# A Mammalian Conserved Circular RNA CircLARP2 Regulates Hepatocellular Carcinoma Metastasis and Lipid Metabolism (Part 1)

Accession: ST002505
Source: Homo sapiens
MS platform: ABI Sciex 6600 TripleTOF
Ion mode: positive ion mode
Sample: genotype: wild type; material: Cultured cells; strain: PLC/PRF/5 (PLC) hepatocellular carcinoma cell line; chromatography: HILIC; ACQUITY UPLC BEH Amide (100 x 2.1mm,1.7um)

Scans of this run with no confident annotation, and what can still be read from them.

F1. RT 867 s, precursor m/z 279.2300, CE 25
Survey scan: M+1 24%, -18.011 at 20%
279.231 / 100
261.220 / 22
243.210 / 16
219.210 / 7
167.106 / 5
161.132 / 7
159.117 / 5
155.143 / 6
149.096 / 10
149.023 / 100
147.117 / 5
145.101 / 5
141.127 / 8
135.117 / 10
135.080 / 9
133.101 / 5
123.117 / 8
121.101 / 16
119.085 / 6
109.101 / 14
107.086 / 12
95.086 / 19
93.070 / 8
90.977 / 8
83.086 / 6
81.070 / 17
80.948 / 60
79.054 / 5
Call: Ion formula C18H31O2+; adduct and structure open.

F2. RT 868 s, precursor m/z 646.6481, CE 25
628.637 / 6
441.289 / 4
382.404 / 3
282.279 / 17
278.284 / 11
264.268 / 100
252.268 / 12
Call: Ion C43H84NO2+, likely [M+H-H2O]+ of C43H85NO3; structure open. Class: Sphingolipids. The spectrum may be mixed.
Fragment ions: 252.268 C17H34N+; 264.268 C18H34N+; 278.284 C19H36N+; 282.279 C18H36NO+

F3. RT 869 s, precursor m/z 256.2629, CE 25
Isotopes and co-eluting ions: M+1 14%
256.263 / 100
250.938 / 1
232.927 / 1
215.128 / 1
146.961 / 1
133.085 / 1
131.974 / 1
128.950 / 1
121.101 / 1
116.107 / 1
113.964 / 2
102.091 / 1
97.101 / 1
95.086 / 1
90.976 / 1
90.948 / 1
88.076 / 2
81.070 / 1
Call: Ion formula C16H34NO+; adduct and structure open. A better scan would help confirm this.

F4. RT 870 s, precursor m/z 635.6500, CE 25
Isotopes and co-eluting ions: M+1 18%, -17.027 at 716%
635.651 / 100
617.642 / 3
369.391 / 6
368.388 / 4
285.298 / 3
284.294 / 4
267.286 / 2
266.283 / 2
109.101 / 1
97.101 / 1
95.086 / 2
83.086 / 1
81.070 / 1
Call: Ion formula C42H84NO2+; adduct and structure open. The selected precursor is its M+1 isotope peak.

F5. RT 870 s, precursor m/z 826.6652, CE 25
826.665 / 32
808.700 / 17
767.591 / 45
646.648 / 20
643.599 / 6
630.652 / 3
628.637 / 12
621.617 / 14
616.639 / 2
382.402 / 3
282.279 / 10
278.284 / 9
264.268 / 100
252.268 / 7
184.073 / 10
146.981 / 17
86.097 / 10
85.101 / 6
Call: Probably PC O-38:0, C46H94NO7P, as [M+Na]+. Another ion of the same compound would help confirm this. The spectrum may be mixed.
Fragment ions: 85.101 C6H13+; 86.097 C5H12N+; 146.981 C2H5NaO4P+; 252.268 C17H34N+; 264.268 C18H34N+; 278.284 C19H36N+; 282.279 C18H36NO+; 621.617 C41H81O3+; 628.637 C41H83NNaO+ loss of C5H11O6P; 643.599 C41H80NaO3+ loss of C5H14NO4P; 767.591 C43H85NaO7P+ loss of C3H9N; 826.665 precursor

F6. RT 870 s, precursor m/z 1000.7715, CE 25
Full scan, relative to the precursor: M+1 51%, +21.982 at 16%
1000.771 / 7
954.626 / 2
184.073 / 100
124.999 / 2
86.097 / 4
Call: Probably PC 52:7, C60H106NO8P, as [M+H]+.
Fragment ions: 86.097 C5H12N+; 184.073 C5H15NO4P+; 1000.771 precursor

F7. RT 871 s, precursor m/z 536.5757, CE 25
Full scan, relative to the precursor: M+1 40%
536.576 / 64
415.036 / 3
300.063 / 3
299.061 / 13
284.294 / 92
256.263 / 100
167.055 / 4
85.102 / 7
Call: Tentative composition C36H74NO+.
Ranked candidates for C36H73NO [M+H]+: CCCCCCCCCCCCCCCCCCCCNC(=O)CCCCCCCCCCCCCCC (in silico): 0.12; N-octadecyloctadecanamide, CCCCCCCCCCCCCCCCCCNC(=O)CCCCCCCCCCCCCCCCC: 0.10; not listed: 0.78
Fragment ions: 85.102 C6H13+; 256.263 C16H34NO+; 284.294 C18H38NO+; 536.576 precursor

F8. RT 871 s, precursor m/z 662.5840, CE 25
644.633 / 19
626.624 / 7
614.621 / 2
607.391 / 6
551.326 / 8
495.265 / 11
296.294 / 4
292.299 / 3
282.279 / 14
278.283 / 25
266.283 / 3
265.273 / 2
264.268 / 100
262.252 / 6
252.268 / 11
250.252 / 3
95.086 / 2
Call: A weak lead: Cer 40:0;O2, C40H81NO3, [M+K]+. Another ion of the same compound would help confirm this. The spectrum may be mixed.
Fragment ions: 252.268 C17H34N+; 262.252 C18H32N+; 264.268 C18H34N+; 278.283 C19H36N+; 282.279 C18H36NO+; 296.294 C19H38NO+

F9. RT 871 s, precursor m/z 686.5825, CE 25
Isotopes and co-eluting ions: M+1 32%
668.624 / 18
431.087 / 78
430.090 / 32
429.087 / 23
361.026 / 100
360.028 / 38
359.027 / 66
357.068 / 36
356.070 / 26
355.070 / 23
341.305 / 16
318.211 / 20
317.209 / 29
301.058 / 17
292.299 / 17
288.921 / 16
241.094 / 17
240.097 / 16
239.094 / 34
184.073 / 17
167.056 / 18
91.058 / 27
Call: Ion formula C42H81KNO3+; adduct and structure open. Another ion of the same compound would help confirm this.

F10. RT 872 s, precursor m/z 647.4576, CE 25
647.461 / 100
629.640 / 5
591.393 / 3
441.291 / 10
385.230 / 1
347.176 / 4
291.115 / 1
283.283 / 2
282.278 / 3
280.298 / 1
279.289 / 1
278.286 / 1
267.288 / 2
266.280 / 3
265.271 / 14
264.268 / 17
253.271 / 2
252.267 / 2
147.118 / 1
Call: Ion formula C42H64O3P+; adduct and structure open. A better scan would help confirm this. The spectrum may be mixed.

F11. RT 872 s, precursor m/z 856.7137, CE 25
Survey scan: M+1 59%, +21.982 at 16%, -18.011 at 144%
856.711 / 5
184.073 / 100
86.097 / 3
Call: Ion C50H99NO7P+, likely [M+H]+ of C50H98NO7P; structure open. Class: Glycerophospholipids.
Fragment ions: 184.073 C5H15NO4P+; 856.711 precursor

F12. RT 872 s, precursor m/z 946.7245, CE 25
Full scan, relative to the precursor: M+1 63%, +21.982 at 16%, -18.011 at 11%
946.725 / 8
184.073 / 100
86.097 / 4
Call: Ion C56H101NO8P+, likely [M+H]+ of C56H100NO8P; structure open.
Fragment ions: 184.073 C5H15NO4P+; 946.725 precursor

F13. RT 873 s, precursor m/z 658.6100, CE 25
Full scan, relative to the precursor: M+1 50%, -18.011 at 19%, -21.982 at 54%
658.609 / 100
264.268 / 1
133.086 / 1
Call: Lipid Cer 41:1;O2 (C41H81NO3, [M+Na]+); chains and positions are not fixed. Another ion of the same compound would help confirm this.

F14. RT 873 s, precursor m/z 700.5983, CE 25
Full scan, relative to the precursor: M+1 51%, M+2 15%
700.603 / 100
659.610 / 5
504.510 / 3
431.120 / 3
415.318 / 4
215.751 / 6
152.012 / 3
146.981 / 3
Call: Ion formula C43H83KNO3+; adduct and structure open. Another ion of the same compound would help confirm this.

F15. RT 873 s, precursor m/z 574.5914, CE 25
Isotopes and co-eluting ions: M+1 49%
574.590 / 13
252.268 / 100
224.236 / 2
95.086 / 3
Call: Candidate ion formulas, none certain: C39H76NO+ (score 0.87, explains 87%).

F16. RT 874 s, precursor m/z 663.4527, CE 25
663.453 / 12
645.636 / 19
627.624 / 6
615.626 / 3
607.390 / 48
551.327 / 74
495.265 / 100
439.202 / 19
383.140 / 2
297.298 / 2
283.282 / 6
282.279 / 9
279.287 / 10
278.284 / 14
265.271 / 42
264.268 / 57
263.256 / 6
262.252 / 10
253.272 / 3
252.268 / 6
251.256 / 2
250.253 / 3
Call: [M+H]+ of C42H63O4P; a weak lead is Tris(2,4-di-tert-butylphenyl)phosphate, CC(C)(C)c1ccc(OP(=O)(Oc2ccc(C(C)(C)C)cc2C(C)(C)C)Oc2ccc(C(C)(C)C)cc2C(C)(C)C)c(C(C)(C)C)c1 or something close to it. A better scan would help confirm this. The spectrum may be mixed.
Ranked candidates for C42H63O4P [M+H]+: Tris(2,4-di-tert-butylphenyl)phosphate, CC(C)(C)c1ccc(OP(=O)(Oc2ccc(C(C)(C)C)cc2C(C)(C)C)Oc2ccc(C(C)(C)C)cc2C(C)(C)C)c(C(C)(C)C)c1: 0.19; tris(2,5-ditert-butylphenyl) phosphate, CC(C)(C)c1ccc(C(C)(C)C)c(OP(=O)(Oc2cc(C(C)(C)C)ccc2C(C)(C)C)Oc2cc(C(C)(C)C)ccc2C(C)(C)C)c1: 0.03; not listed: 0.78
Fragment ions: 439.202 C26H32O4P+; 495.265 C30H40O4P+ loss of C12H24; 551.327 C34H48O4P+ loss of C8H16; 607.390 C38H56O4P+ loss of C4H8; 663.453 precursor

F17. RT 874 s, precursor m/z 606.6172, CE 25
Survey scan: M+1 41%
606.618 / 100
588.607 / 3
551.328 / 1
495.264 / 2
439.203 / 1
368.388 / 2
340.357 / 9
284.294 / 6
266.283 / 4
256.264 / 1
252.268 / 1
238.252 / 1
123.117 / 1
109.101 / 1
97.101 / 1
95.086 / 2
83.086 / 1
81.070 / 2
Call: Probably Cer 40:0;O2, C40H81NO3, as [M+H-H2O]+.
Fragment ions: 81.070 C6H9+; 83.086 C6H11+; 95.086 C7H11+; 97.101 C7H13+; 109.101 C8H13+; 123.117 C9H15+; 238.252 C16H32N+; 252.268 C17H34N+; 256.264 C16H34NO+; 266.283 C18H36N+; 284.294 C18H38NO+; 340.357 C22H46NO+; 368.388 C24H50NO+; 588.607 C40H78NO+ loss of H2O; 606.618 precursor

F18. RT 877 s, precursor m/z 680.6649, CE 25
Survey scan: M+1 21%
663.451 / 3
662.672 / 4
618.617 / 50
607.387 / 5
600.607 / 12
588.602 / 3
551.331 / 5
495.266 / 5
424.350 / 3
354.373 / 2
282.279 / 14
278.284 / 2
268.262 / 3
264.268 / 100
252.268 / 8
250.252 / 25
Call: Candidate ion formulas, none certain: C42H86N3O3+ (score 0.78, explains 67%). The first would be C42H85N3O3 as [M+H]+. Under C42H86N3O3+: fragment formulas: 618.617 C41H80NO2+, 600.607 C41H78NO+, 282.279 C18H36NO+, 264.268 C18H34N+, 252.268 C17H34N+, 250.252 C17H32N+.

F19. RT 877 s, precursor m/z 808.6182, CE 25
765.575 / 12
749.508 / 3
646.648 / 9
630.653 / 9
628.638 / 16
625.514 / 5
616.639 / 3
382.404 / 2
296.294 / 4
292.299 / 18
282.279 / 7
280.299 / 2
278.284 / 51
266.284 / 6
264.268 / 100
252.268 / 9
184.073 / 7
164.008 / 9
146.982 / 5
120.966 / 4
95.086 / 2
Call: Probably PE O-40:2, C45H88NO7P, as [M+Na]+. Another ion of the same compound would help confirm this. The spectrum may be mixed.
Fragment ions: 146.982 C2H5NaO4P+; 164.008 C2H8NNaO4P+; 252.268 C17H34N+; 264.268 C18H34N+; 266.284 C18H36N+; 278.284 C19H36N+; 282.279 C18H36NO+; 292.299 C20H38N+; 296.294 C19H38NO+; 765.575 C43H83NaO7P+ loss of C2H5N
